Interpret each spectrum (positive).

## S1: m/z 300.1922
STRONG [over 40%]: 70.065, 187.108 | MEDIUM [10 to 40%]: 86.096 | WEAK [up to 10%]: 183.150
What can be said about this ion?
Likely formula C14H25N3O4 ([M+H]+, ion C14H26N3O4+). Class: Carboxylic acids and derivatives. Estimated probability 1.00. RT = 135 s.
Fragment ions: 70.065 = C4H8N+; 86.096 = C5H12N+; 183.150 = C10H19N2O+ (C4H7NO3 lost); 187.108 = C8H15N2O3+ (C6H11NO lost)
Possible structures for C14H25N3O4 [M+H]+ (probability): 0.16 Ile-Pro-Ala, CCC(C)C(N)C(=O)N1CCCC1C(=O)NC(C)C(=O)O; 0.11 Leu-Pro-Ala, CC(C)CC(N)C(=O)N1CCCC1C(=O)NC(C)C(=O)O; 0.73 something else

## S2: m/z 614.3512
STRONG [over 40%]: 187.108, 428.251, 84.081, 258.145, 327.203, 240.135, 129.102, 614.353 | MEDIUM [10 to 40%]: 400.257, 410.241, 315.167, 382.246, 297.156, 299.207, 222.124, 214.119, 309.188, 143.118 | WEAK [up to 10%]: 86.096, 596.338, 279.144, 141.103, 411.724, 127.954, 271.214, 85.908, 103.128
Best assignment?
By mass alone: 143.118 C7H15N2O+, 129.102 C6H13N2O+, 86.096 C5H12N+, 84.081 C5H10N+. Often a marker: 84.081 (lysine or pipecolate immonium); isomers are possible. RT = 138 s

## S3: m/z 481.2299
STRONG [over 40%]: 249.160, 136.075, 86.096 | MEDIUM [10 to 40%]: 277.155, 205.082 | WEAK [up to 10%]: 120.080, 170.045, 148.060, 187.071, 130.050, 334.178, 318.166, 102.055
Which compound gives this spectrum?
Likely formula C22H32N4O8 ([M+H]+, ion C22H33N4O8+). Class: Polypeptides. Estimated probability 0.85. RT = 148 s.
Fragment ions: 86.096 = C5H12N+; 120.080 = C8H10N+; 130.050 = C5H8NO3+; 136.075 = C8H10NO+; 148.060 = C5H10NO4+; 170.045 = C7H8NO4+; 187.071 = C7H11N2O4+; 205.082 = C7H13N2O5+; 249.160 = C14H21N2O2+; 277.155 = C15H21N2O3+

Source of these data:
Source: Amycolatopsis japonicum
Mass spectrometer: Orbitrap ID-X
Preparation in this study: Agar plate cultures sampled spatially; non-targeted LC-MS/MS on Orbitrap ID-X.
Setting: agar plate
Project: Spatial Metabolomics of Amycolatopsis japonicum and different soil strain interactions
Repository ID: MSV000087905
